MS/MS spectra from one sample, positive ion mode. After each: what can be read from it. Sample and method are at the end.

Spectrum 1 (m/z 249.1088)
{79.055, 7} [C6H7+]
{81.071, 24} [C6H9+]
{95.087, 6} [C7H11+]
{109.102, 6} [C8H13+]
{124.088, 9}
{133.065, 100} [C9H9O+]
{158.823, 5}
{193.063, 6}
{193.108, 8}
{193.125, 30}
{203.940, 8}
{223.078, 6}
{226.957, 7}
{249.110, 89} [C12H18NaO4+ (precursor)]
ID: Best ion formula, uncertain: C12H18NaO4+. A better scan would help confirm this. Eluted at 6.1 min.

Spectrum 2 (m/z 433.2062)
{83.050, 7} [C5H7O+]
{101.060, 2}
{111.044, 12} [C6H7O2+]
{127.075, 4} [C7H11O2+]
{129.055, 6} [C6H9O3+]
{155.070, 100} [C8H11O3+]
{156.073, 11}
{173.081, 22} [C8H13O4+]
{174.084, 2}
{217.107, 16} [C10H17O5+]
{261.133, 2}
{345.154, 2}
{389.180, 9} [C18H29O9+]
{433.206, 40} [C20H33O10+ (precursor)]
ID: Tentatively 1,4,7,14,17,20-hexaoxacyclohexacosane-8,13,21,26-tetrone, O=C1CCCCC(=O)OCCOCCOC(=O)CCCCC(=O)OCCOCCO1 (C20H32O10, [M+H]+). Likely class: Carboxylic acids and derivatives. Eluted at 5.9 min.
Ranked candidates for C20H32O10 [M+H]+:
- 1,4,7,14,17,20-hexaoxacyclohexacosane-8,13,21,26-tetrone, O=C1CCCCC(=O)OCCOCCOC(=O)CCCCC(=O)OCCOCCO1, p=67%
- none of these, p=33%

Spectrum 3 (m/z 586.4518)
{85.103, 18} [C6H13+]
{87.045, 7} [C4H7O2+]
{89.060, 100} [C4H9O2+]
{90.065, 4}
{107.071, 5} [C4H11O3+]
{117.091, 7} [C6H13O2+]
{133.086, 54} [C6H13O3+]
{134.091, 4}
{155.180, 5} [C11H23+]
{177.112, 21} [C8H17O4+]
{243.233, 6} [C15H31O2+]
{287.259, 5} [C17H35O3+]
{415.262, 4}
{569.426, 7} [C29H61O10+]
ID: [M+NH4]+ of C29H60O10; probably CCCCCCCCCCCOCCOCCOCCOCCOCCOCCOCCOCCOCCO or a near isomer. Likely class: Organooxygen compounds. Eluted at 6.5 min.
Ranked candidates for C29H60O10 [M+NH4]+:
- CCCCCCCCCCCOCCOCCOCCOCCOCCOCCOCCOCCOCCO, p=70%
- none of these, p=30%

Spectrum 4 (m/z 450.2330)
{83.050, 3}
{111.044, 11} [C6H7O2+]
{155.070, 100} [C8H11O3+]
{156.076, 10}
{173.081, 23} [C8H13O4+]
{174.087, 3}
{217.107, 20} [C10H17O5+]
{261.138, 3}
{389.188, 10}
{390.191, 4}
{433.150, 4}
{433.206, 89} [C20H33O10+]
{434.209, 23}
{435.221, 5}
ID: [M+NH4]+ of C20H32O10, probably 1,4,7,14,17,20-hexaoxacyclohexacosane-8,13,21,26-tetrone, O=C1CCCCC(=O)OCCOCCOC(=O)CCCCC(=O)OCCOCCO1. Likely class: Carboxylic acids and derivatives. Eluted at 6.1 min.
Ranked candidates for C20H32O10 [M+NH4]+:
- 1,4,7,14,17,20-hexaoxacyclohexacosane-8,13,21,26-tetrone, O=C1CCCCC(=O)OCCOCCOC(=O)CCCCC(=O)OCCOCCO1, p=74%
- none of these, p=26%

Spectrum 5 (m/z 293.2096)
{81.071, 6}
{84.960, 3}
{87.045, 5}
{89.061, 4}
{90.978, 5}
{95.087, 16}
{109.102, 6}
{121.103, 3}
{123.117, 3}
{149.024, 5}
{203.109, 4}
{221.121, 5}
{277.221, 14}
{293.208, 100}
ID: Low-mass fragments fit 121.103 C9H13+, 109.102 C8H13+, 95.087 C7H11+, 89.061 C4H9O2+, 87.045 C4H7O2+, 81.071 C6H9+. Commonly read as 89.061 (polyethylene glycol unit), though other structures fit. Eluted at 6.3 min.

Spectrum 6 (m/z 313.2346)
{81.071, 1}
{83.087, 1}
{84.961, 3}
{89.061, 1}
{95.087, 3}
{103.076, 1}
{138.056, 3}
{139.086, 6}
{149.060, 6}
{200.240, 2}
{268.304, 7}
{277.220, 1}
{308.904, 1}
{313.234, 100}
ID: Low-mass fragments fit 95.087 C7H11+, 89.061 C4H9O2+, 83.087 C6H11+, 81.071 C6H9+. Commonly read as 89.061 (polyethylene glycol unit), though other structures fit. Eluted at 6.2 min.

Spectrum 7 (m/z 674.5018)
{85.103, 20} [C6H13+]
{87.045, 6} [C4H7O2+]
{89.060, 100} [C4H9O2+]
{90.064, 6}
{99.118, 3}
{107.071, 5} [C4H11O3+]
{117.092, 7} [C6H13O2+]
{131.071, 4}
{133.087, 52} [C6H13O3+]
{155.181, 3}
{177.115, 15} [C8H17O4+]
{243.235, 4}
{657.486, 4}
ID: [M+NH4]+ of C33H68O12; a weak lead is CCCCCCCCCCCOCCOCCOCCOCCOCCOCCOCCOCCOCCOCCOCCO or something close to it. Likely class: Organooxygen compounds. Eluted at 6.4 min.
Ranked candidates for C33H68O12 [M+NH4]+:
- CCCCCCCCCCCOCCOCCOCCOCCOCCOCCOCCOCCOCCOCCOCCO, p=62%
- none of these, p=38%

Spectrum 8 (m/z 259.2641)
{81.071, 5} [C6H9+]
{83.051, 10}
{83.086, 74} [C6H11+]
{85.102, 14} [C6H13+]
{87.045, 5}
{97.102, 92} [C7H13+]
{98.105, 8}
{111.046, 12}
{111.118, 37} [C8H15+]
{127.077, 5}
{129.056, 9}
{149.025, 49}
{155.070, 100}
{173.081, 29}
ID: C16H35O2+; most likely C16H34O2 as [M+H]+. No structure assigned. Likely class: Fatty Acyls. Eluted at 6.3 min.
Ranked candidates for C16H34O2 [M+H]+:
- 1,16-Hexadecanediol, OCCCCCCCCCCCCCCCCO, p=8%
- hexadecane-1,8-diol, CCCCCCCCC(O)CCCCCCCO, p=7%
- hexadecane-1,9-diol, CCCCCCCC(O)CCCCCCCCO (in silico), p=4%
- hexadecane-1,12-diol, CCCCC(O)CCCCCCCCCCCO, p=3%
- hexadecane-1,6-diol, CCCCCCCCCCC(O)CCCCCO (in silico), p=3%
- none of these, p=75%

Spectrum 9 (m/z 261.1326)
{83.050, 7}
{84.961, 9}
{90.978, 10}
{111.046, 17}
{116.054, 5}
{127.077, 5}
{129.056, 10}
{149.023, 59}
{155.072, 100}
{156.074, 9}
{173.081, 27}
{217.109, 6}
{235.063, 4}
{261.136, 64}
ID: Reads as magnesium adduct ion (MgC12H19N3O2+). Eluted at 5.9 min.

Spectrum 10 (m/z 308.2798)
{83.087, 2}
{85.102, 21} [C6H13+]
{89.060, 100}
{90.065, 5}
{107.071, 7} [C4H11O3+]
{133.086, 26}
{151.096, 77} [C6H15O4+]
{152.102, 6}
{291.253, 22} [C16H35O4+]
{292.261, 5}
ID: [M+NH4]+ of C16H34O4; a weak lead is 2-[2-(2-decoxyethoxy)ethoxy]ethanol, CCCCCCCCCCOCCOCCOCCO or something close to it. Likely class: Organooxygen compounds. Eluted at 6.1 min.
Ranked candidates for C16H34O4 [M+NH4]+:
- 2-[2-(2-decoxyethoxy)ethoxy]ethanol, CCCCCCCCCCOCCOCCOCCO, p=56%
- 2-[2-[2-(8-methylnonoxy)ethoxy]ethoxy]ethanol, CC(C)CCCCCCCOCCOCCOCCO, p=11%
- none of these, p=33%

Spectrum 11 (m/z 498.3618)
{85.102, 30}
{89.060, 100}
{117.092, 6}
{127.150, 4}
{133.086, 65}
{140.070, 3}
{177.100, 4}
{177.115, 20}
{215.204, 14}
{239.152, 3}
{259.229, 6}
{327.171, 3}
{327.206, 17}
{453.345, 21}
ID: Mass differences fit CH3NO to 453.345. Low-mass fragments fit 89.060 C4H9O2+, 85.102 C6H13+. Commonly read as 89.060 (polyethylene glycol unit), though other structures fit. Eluted at 6.3 min.

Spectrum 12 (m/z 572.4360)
{85.102, 23} [C6H13+]
{87.045, 6} [C4H7O2+]
{89.060, 100} [C4H9O2+]
{90.064, 5}
{107.071, 4} [C4H11O3+]
{117.091, 6} [C6H13O2+]
{133.086, 57} [C6H13O3+]
{134.089, 4}
{141.164, 4}
{177.112, 19} [C8H17O4+]
{229.216, 9} [C14H29O2+]
{273.242, 5} [C16H33O3+]
{415.254, 4} [C18H39O10+]
{555.409, 9} [C28H59O10+]
ID: [M+NH4]+ of C28H58O10; a weak lead is CCCCCCCCCCOCCOCCOCCOCCOCCOCCOCCOCCOCCO or something close to it. Eluted at 6.1 min.
Ranked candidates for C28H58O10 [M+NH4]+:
- CCCCCCCCCCOCCOCCOCCOCCOCCOCCOCCOCCOCCO, p=56%
- CC(C)CCCCCCCOCCOCCOCCOCCOCCOCCOCCOCCOCCO, p=3%
- none of these, p=41%

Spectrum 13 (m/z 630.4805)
{85.103, 18} [C6H13+]
{87.045, 8} [C4H7O2+]
{89.060, 100} [C4H9O2+]
{90.064, 6}
{97.103, 3}
{99.118, 3}
{107.071, 3}
{117.092, 3}
{133.088, 56} [C6H13O3+]
{134.091, 3}
{177.115, 20} [C8H17O4+]
{243.236, 8}
{287.260, 3}
{613.462, 6}
ID: [M+NH4]+ of C31H64O11; a weak lead is CCCCCCCCCCCOCCOCCOCCOCCOCCOCCOCCOCCOCCOCCO or something close to it. Likely class: Organooxygen compounds. Eluted at 6.4 min.
Ranked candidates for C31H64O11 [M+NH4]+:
- CCCCCCCCCCCOCCOCCOCCOCCOCCOCCOCCOCCOCCOCCO, p=58%
- none of these, p=42%

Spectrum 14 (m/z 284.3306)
{85.102, 1}
{102.128, 2} [C6H16N+]
{172.206, 1}
{184.205, 1}
{186.221, 29} [C12H28N+]
{187.225, 5}
{200.237, 1}
{284.331, 100} [C19H42N+ (precursor)]
ID: Best ion formula, uncertain: C19H42N+. Eluted at 5.7 min.

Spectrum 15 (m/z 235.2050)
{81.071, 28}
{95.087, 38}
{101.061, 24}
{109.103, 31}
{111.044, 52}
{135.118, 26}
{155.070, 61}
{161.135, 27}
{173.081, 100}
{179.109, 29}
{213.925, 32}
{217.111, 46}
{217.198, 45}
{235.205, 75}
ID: Best ion formula, uncertain: C16H27O+. A better scan would help confirm this. Eluted at 6.4 min.

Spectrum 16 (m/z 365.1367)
{85.102, 18} [C6H13+]
{89.060, 76}
{107.072, 7} [C4H11O3+]
{133.086, 34}
{151.099, 7} [C6H15O4+]
{177.115, 9}
{195.122, 41}
{200.237, 14}
{215.203, 6}
{321.263, 46}
{325.210, 3}
{341.243, 6}
{359.251, 3}
{365.136, 100} [C20H22NaO5+ (precursor)]
ID: [M+Na]+ of C20H22O5; a weak lead is Di(propylene glycol) dibenzoate, CC(COCC(C)OC(=O)c1ccccc1)OC(=O)c1ccccc1 or something close to it. Eluted at 6.4 min.
Ranked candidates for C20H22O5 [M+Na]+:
- Di(propylene glycol) dibenzoate, CC(COCC(C)OC(=O)c1ccccc1)OC(=O)c1ccccc1, p=12%
- 3-(3-benzoyloxypropoxy)propyl benzoate, O=C(OCCCOCCCOC(=O)c1ccccc1)c1ccccc1, p=5%
- none of these, p=83%

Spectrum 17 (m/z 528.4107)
{85.102, 24} [C6H13+]
{87.045, 5} [C4H7O2+]
{89.060, 100} [C4H9O2+]
{107.071, 4}
{117.091, 5} [C6H13O2+]
{133.086, 57} [C6H13O3+]
{141.164, 5} [C10H21+]
{177.112, 18} [C8H17O4+]
{185.190, 5} [C12H25O+]
{229.216, 9} [C14H29O2+]
{273.246, 5}
{371.228, 5} [C16H35O9+]
{511.382, 10} [C26H55O9+]
{512.387, 5}
ID: [M+NH4]+ of C26H54O9; a weak lead is CCCCCCCCCCOCCOCCOCCOCCOCCOCCOCCOCCO or something close to it. Likely class: Organooxygen compounds. Eluted at 6.1 min.
Ranked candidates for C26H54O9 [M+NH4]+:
- CCCCCCCCCCOCCOCCOCCOCCOCCOCCOCCOCCO, p=69%
- none of these, p=31%

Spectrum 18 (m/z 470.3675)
{85.102, 23} [C6H13+]
{87.045, 3}
{89.060, 100} [C4H9O2+]
{90.064, 2}
{117.092, 3}
{127.149, 2}
{133.086, 61} [C6H13O3+]
{134.090, 3}
{171.177, 4}
{177.112, 21} [C8H17O4+]
{215.203, 9} [C13H27O2+]
{327.206, 11}
{453.341, 19} [C23H49O8+]
{454.352, 3}
ID: Tentatively CCCCCCCCCOCCOCCOCCOCCOCCOCCOCCO (C23H48O8, [M+NH4]+). Eluted at 5.7 min.
Ranked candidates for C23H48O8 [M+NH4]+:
- CCCCCCCCCOCCOCCOCCOCCOCCOCCOCCO, p=62%
- none of these, p=38%

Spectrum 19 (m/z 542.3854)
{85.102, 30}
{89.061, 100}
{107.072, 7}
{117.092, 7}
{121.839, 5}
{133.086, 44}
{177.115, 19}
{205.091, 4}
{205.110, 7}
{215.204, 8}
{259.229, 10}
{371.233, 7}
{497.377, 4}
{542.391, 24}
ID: Low-mass fragments fit 89.061 C4H9O2+, 85.102 C6H13+. Commonly read as 89.061 (polyethylene glycol unit), though other structures fit. Eluted at 6.3 min.

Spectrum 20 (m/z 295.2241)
{81.071, 32} [C6H9+]
{84.961, 9}
{89.061, 27}
{93.071, 11} [C7H9+]
{95.087, 12} [C7H11+]
{103.077, 21} [C5H11O2+]
{109.103, 10} [C8H13+]
{133.102, 10} [C10H13+]
{204.935, 9}
{232.928, 55}
{250.938, 75}
{277.216, 100} [C18H29O2+]
{278.224, 23}
{295.225, 83} [C18H31O3+ (precursor)]
ID: Best ion formula, uncertain: C18H31O3+. A better scan would help confirm this. Eluted at 5.8 min.

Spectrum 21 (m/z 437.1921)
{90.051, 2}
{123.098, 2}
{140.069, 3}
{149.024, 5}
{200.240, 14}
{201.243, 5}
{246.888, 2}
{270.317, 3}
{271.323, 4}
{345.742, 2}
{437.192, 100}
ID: Best ion formula, uncertain: C24H30NaO6+. A better scan would help confirm this. Eluted at 5.8 min.

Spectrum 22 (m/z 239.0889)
{81.071, 6} [C6H9+]
{83.087, 6} [C6H11+]
{84.961, 2}
{89.061, 5} [C4H9O2+]
{95.087, 11} [C7H11+]
{97.102, 7} [C7H13+]
{105.035, 2} [C7H5O+]
{109.102, 9} [C8H13+]
{119.087, 5} [C9H11+]
{123.118, 5}
{151.149, 1}
{163.040, 1}
{200.239, 1}
{239.089, 100} [C10H16NaO5+ (precursor)]
ID: Tentatively Lactone G (AA-DEG), O=C1CCCCC(=O)OCCOCCO1 (C10H16O5, [M+Na]+). Another ion of the same compound would help confirm this. Eluted at 6.3 min.

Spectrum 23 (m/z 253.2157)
{81.070, 65} [C6H9+]
{83.086, 32} [C6H11+]
{95.086, 87} [C7H11+]
{97.102, 33} [C7H13+]
{103.076, 13} [C5H11O2+]
{109.101, 54} [C8H13+]
{111.118, 16} [C8H15+]
{121.101, 15} [C9H13+]
{123.117, 27} [C9H15+]
{135.117, 15} [C10H15+]
{207.214, 14} [C15H27+]
{214.220, 100}
{217.195, 23} [C16H25+]
{235.205, 18} [C16H27O+]
ID: The ion is C16H29O2+. Likely class: Fatty Acyls. Eluted at 6.5 min.

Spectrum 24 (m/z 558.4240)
{85.102, 21} [C6H13+]
{87.045, 4} [C4H7O2+]
{89.060, 100} [C4H9O2+]
{107.071, 3}
{117.092, 4} [C6H13O2+]
{133.086, 57} [C6H13O3+]
{171.176, 5} [C11H23O+]
{177.114, 22} [C8H17O4+]
{215.204, 12} [C13H27O2+]
{259.229, 3}
{270.318, 4} [C18H40N+]
{415.257, 5} [C18H39O10+]
{447.350, 3}
{541.406, 10}
ID: Tentatively CCCCCCCCCOCCOCCOCCOCCOCCOCCOCCOCCOCCO (C27H56O10, [M+NH4]+). Likely class: Organooxygen compounds. Eluted at 5.7 min.
Ranked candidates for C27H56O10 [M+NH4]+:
- CCCCCCCCCOCCOCCOCCOCCOCCOCCOCCOCCOCCO, p=70%
- none of these, p=30%

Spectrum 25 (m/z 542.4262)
{85.102, 16} [C6H13+]
{87.045, 5} [C4H7O2+]
{89.060, 100} [C4H9O2+]
{90.064, 4}
{99.118, 4}
{107.072, 5} [C4H11O3+]
{117.091, 4} [C6H13O2+]
{133.086, 55} [C6H13O3+]
{155.180, 4}
{177.112, 18} [C8H17O4+]
{243.236, 6} [C15H31O2+]
{371.228, 5} [C16H35O9+]
{525.400, 8} [C27H57O9+]
{526.404, 3}
ID: [M+NH4]+ of C27H56O9; a weak lead is CCCCCCCCCCCOCCOCCOCCOCCOCCOCCOCCOCCO or something close to it. Likely class: Organooxygen compounds. Eluted at 6.5 min.
Ranked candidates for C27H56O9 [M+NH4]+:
- CCCCCCCCCCCOCCOCCOCCOCCOCCOCCOCCOCCO, p=52%
- none of these, p=48%

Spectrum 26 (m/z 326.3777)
{85.102, 1}
{102.128, 5} [C6H16N+]
{151.086, 1}
{212.241, 1}
{214.224, 1}
{214.253, 15} [C14H32N+]
{215.256, 3}
{326.378, 100} [C22H48N+ (precursor)]
ID: Best ion formula, uncertain: C22H48N+. Eluted at 6.4 min.

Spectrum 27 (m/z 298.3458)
{81.071, 2}
{95.087, 1}
{102.129, 2} [C6H16N+]
{109.102, 1}
{123.093, 7}
{151.089, 3}
{186.221, 18} [C12H28N+]
{187.228, 3}
{214.256, 2}
{247.126, 2}
{265.136, 1}
{276.159, 3}
{280.238, 1}
{298.346, 100} [C20H44N+ (precursor)]
ID: The ion is C20H44N+. A better scan would help confirm this. Eluted at 5.7 min.

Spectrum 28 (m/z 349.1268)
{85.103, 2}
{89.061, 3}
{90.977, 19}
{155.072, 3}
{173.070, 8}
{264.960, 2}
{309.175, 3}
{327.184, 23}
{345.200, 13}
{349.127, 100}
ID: Low-mass fragments fit 89.061 C4H9O2+, 85.103 C6H13+. Eluted at 6.3 min.

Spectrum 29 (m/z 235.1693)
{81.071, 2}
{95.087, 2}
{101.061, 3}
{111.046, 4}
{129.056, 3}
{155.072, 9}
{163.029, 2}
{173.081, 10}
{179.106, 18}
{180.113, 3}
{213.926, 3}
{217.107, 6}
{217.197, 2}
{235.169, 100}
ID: Best ion formula, uncertain: C15H23O2+. Eluted at 6.2 min.

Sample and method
Sample origin: Homo sapiens
Instrument: Q Exactive
Preparation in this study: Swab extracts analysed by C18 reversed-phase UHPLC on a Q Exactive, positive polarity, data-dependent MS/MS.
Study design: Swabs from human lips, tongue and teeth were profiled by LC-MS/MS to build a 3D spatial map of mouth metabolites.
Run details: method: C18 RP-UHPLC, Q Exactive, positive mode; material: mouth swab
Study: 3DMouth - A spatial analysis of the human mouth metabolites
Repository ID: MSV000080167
